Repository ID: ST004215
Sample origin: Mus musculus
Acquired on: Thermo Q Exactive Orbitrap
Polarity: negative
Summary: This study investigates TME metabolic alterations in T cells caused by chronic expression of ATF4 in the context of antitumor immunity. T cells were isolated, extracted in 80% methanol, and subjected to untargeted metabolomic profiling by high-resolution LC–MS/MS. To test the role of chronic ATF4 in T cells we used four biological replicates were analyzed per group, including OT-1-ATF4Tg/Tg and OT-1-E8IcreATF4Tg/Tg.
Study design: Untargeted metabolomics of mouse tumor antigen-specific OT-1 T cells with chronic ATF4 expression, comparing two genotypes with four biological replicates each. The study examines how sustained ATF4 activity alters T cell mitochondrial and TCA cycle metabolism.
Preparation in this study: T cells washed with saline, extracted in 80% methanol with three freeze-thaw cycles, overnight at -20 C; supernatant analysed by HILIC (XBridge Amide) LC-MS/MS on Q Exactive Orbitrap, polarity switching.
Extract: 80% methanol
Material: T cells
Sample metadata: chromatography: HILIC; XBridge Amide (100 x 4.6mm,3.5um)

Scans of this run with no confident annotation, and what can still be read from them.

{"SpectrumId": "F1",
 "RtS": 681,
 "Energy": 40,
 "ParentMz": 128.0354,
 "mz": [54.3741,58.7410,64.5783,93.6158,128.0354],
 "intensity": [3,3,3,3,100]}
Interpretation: Best ion formula, uncertain: C5H6NO3-. Possibly formed in the source.

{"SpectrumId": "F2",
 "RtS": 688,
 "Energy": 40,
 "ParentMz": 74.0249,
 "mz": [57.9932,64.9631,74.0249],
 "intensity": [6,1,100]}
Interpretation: Best ion formula, uncertain: C2H4NO2-. A better scan would help confirm this. Confidence 0.90.
Peak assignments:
  74.0249 = C2H4NO2- (precursor)
  57.9932 = CNO2- (loss of CH4)
Ranked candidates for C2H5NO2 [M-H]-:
  0.37 Acetohydroxamic acid, CC(=O)NO
  0.04 Glycine, NCC(=O)O
  0.04 1-(hydroxyamino)ethenol, C=C(O)NO
  0.55 none of these

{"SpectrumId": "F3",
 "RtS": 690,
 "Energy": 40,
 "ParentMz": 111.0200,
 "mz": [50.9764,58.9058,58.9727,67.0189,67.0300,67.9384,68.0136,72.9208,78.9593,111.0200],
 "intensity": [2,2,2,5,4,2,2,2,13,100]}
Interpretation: Ion formula C4H3N2O2-; adduct and structure open.

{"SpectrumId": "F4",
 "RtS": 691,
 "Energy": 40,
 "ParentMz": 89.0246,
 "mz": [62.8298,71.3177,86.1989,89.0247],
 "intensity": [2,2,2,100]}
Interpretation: Ion formula C3H5O3-; adduct and structure open. Possibly formed in the source.

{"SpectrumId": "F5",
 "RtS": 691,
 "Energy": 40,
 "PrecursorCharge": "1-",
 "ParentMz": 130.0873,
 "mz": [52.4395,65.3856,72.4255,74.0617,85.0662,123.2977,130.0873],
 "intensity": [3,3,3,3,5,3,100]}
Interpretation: Ion formula C6H12NO2-; adduct and structure open. A better scan would help confirm this.

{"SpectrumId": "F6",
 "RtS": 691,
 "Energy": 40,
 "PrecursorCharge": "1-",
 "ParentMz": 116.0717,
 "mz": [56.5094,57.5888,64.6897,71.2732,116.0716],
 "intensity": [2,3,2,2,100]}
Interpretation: Ion formula C5H10NO2-; adduct and structure open. A better scan would help confirm this.

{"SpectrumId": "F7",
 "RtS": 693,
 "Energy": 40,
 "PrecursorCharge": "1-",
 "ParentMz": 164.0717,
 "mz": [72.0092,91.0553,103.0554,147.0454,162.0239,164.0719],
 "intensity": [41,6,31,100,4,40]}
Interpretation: Likely Phenylalanine, NC(Cc1ccccc1)C(=O)O (C9H11NO2, [M-H]-). Confidence 0.74.
Peak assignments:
  164.0719 = C9H10NO2- (precursor)
  147.0454 = C9H7O2- (loss of NH3)
  103.0554 = C8H7- (loss of CH3NO2)
  91.0553 = C7H7- (loss of C2H3NO2)
  72.0092 = C2H2NO2- (loss of C7H8)
Ranked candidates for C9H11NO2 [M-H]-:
  0.74 Phenylalanine, NC(Cc1ccccc1)C(=O)O
  0.26 none of these

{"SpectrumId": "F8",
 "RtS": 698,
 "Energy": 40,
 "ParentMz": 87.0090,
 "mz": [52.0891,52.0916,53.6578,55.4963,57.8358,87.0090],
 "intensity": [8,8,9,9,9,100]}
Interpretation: Best ion formula, uncertain: C3H3O3-. Possibly formed in the source.

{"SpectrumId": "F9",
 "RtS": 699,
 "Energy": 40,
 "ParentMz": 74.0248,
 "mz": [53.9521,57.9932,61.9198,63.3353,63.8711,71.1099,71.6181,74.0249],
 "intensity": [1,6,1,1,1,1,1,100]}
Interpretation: Ion C2H4NO2-, likely [M-H]- of C2H5NO2; structure open.

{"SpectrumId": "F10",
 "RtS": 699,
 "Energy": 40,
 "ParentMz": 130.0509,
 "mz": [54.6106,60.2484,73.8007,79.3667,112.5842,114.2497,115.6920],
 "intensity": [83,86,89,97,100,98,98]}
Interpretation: Best ion formula, uncertain: C5H8NO3-. A better scan would help confirm this. The spectrum may be mixed.

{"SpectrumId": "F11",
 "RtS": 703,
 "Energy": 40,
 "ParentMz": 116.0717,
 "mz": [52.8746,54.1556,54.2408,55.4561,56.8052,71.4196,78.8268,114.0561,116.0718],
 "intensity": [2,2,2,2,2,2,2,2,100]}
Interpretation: Ion formula C5H10NO2-; adduct and structure open. A better scan would help confirm this.

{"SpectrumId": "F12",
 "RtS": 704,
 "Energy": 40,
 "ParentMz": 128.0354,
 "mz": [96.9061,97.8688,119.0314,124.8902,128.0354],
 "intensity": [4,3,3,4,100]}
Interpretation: Best ion formula, uncertain: C5H6NO3-.

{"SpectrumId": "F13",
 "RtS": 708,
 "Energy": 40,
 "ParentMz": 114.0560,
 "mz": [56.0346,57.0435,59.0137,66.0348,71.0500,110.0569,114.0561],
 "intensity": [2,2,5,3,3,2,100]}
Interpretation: Ion C5H8NO2-, likely [M-H]- of C5H9NO2; structure open. Confidence 0.81.
Peak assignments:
  114.0561 = C5H8NO2- (precursor)
  71.0500 = C4H7O- (loss of HNCO)
  66.0348 = C4H4N- (loss of CH4O2)
  59.0137 = C2H3O2- (loss of C3H5N)

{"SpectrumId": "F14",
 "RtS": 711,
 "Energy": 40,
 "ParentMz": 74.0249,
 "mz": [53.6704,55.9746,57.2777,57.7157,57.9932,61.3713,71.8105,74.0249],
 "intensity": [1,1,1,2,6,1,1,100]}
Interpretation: Ion C2H4NO2-, likely [M-H]- of C2H5NO2; structure open.

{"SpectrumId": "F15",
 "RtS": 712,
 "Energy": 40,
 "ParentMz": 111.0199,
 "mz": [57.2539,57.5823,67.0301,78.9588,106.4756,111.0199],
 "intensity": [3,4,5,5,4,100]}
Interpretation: Ion formula C4H3N2O2-; adduct and structure open. A better scan would help confirm this.

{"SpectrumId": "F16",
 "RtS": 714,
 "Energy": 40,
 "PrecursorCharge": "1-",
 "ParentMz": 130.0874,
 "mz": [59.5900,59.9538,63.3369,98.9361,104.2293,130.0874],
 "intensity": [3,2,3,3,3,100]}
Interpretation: Best ion formula, uncertain: C6H12NO2-. A better scan would help confirm this.

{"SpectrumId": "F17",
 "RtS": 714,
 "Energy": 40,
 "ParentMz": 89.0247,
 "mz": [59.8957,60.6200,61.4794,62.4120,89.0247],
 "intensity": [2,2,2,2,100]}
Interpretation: Best ion formula, uncertain: C3H5O3-. A better scan would help confirm this.

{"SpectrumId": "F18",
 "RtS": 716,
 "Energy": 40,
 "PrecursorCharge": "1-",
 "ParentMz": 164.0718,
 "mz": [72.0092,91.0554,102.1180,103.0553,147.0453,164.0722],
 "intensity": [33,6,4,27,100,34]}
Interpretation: Likely Phenylalanine, NC(Cc1ccccc1)C(=O)O (C9H11NO2, [M-H]-). Class: Carboxylic acids and derivatives. Confidence 0.74.
Peak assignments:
  164.0722 = C9H10NO2- (precursor)
  147.0453 = C9H7O2- (loss of NH3)
  103.0553 = C8H7- (loss of CH3NO2)
  91.0554 = C7H7- (loss of C2H3NO2)
  72.0092 = C2H2NO2- (loss of C7H8)
Ranked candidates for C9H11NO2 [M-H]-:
  0.74 Phenylalanine, NC(Cc1ccccc1)C(=O)O
  0.26 none of these

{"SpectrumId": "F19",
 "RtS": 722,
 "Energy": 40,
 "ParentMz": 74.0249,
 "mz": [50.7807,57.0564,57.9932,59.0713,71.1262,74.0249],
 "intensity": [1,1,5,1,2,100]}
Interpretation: Best ion formula, uncertain: C2H4NO2-.

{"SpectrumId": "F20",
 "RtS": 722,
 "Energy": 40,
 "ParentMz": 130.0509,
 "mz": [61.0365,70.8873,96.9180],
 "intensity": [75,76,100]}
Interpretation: Ion formula C5H8NO3-; adduct and structure open. The spectrum may be mixed.

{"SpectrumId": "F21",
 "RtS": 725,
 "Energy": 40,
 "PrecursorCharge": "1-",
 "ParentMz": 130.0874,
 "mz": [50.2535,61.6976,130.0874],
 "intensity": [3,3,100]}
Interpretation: Best ion formula, uncertain: C6H12NO2-. A better scan would help confirm this.

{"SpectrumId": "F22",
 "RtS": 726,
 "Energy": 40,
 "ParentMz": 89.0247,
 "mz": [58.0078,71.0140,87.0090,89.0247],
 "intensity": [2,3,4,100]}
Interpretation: Ion C3H5O3-, likely [M-H]- of C3H6O3; structure open.

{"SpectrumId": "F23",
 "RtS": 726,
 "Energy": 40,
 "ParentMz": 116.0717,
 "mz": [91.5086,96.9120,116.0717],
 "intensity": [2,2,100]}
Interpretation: Ion formula C5H10NO2-; adduct and structure open. A better scan would help confirm this.

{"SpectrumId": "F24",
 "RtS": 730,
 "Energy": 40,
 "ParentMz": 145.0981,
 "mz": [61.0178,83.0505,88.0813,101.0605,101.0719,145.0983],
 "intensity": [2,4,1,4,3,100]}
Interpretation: Ion C6H13N2O2-, likely [M-H]- of C6H14N2O2; structure open. Confidence 0.75.
Peak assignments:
  145.0983 = C6H13N2O2- (precursor)
  101.0719 = C4H9N2O- (loss of C2H4O)
  101.0605 = C5H9O2- (loss of CH4N2)
  83.0505 = C5H7O- (loss of CH6N2O)
Ranked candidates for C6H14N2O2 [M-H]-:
  0.10 2-(hydrazinylmethyl)pentanoic acid, CCCC(CNN)C(=O)O
  0.03 2-(hydrazinylmethyl)-3-methylbutanoic acid, CC(C)C(CNN)C(=O)O
  0.87 none of these

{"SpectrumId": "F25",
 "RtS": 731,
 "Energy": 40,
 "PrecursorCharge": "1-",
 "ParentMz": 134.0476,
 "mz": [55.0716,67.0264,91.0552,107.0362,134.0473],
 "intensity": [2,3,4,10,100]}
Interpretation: Best ion formula, uncertain: C5H4N5-. Confidence 0.54.
Peak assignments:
  134.0473 = C5H4N5- (precursor)
  107.0362 = C4H3N4- (loss of HCN)

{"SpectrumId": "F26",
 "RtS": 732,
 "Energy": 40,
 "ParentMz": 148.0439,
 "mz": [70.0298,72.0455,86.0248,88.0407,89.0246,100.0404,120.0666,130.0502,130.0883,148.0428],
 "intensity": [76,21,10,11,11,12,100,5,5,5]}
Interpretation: Ion formula C5H10NO2S-; adduct and structure open. Confidence 0.94.
Peak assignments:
  148.0428 = C5H10NO2S- (precursor)
  100.0404 = C4H6NO2- (loss of CH4S)
  88.0407 = C3H6NO2- (loss of C2H4S)
  86.0248 = C3H4NO2- (loss of C2H6S)
  72.0455 = C3H6NO- (loss of C2H4OS)
  70.0298 = C3H4NO- (loss of C2H6OS)

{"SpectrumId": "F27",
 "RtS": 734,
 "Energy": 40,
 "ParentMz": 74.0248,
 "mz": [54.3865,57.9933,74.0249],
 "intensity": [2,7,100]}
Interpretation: Likely Acetohydroxamic acid, CC(=O)NO (C2H5NO2, [M-H]-). A better scan would help confirm this. Confidence 0.75.
Peak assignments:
  74.0249 = C2H4NO2- (precursor)
  57.9933 = CNO2- (loss of CH4)
Ranked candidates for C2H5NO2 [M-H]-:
  0.75 Acetohydroxamic acid, CC(=O)NO
  0.25 none of these

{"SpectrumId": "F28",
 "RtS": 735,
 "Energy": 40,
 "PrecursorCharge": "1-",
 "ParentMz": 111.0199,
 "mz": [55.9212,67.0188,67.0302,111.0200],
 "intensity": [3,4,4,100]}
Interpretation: Ion formula C4H3N2O2-; adduct and structure open.

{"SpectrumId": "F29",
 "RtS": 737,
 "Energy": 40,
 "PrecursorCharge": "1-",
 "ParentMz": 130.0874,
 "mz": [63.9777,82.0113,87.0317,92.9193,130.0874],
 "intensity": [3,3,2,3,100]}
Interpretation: Best ion formula, uncertain: C6H12NO2-.

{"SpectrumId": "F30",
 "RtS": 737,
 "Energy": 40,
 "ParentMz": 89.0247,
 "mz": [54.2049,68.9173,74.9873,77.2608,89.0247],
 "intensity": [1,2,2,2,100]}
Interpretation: Best ion formula, uncertain: C3H5O3-. A better scan would help confirm this.

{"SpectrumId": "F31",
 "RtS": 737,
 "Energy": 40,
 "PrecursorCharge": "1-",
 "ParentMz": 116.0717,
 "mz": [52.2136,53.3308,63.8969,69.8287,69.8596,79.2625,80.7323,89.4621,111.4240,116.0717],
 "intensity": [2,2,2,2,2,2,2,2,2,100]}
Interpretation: Best ion formula, uncertain: C5H10NO2-. A better scan would help confirm this.

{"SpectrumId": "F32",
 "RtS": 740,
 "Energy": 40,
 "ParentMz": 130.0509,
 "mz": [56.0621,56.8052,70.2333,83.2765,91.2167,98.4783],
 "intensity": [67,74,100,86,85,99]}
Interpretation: Ion formula C5H8NO3-; adduct and structure open. A better scan would help confirm this. The spectrum may be mixed.

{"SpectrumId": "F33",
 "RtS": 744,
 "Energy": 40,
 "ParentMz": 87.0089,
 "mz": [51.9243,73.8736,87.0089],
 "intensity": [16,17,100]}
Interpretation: Likely inorganic or metal-containing ion. Confidence 0.80.

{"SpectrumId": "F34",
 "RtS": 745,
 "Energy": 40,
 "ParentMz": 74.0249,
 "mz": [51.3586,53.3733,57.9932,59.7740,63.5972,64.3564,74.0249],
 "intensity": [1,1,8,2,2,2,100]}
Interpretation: Likely Acetohydroxamic acid, CC(=O)NO (C2H5NO2, [M-H]-). A better scan would help confirm this. Confidence 0.75.
Peak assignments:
  74.0249 = C2H4NO2- (precursor)
  57.9932 = CNO2- (loss of CH4)
Ranked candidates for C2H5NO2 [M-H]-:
  0.75 Acetohydroxamic acid, CC(=O)NO
  0.25 none of these
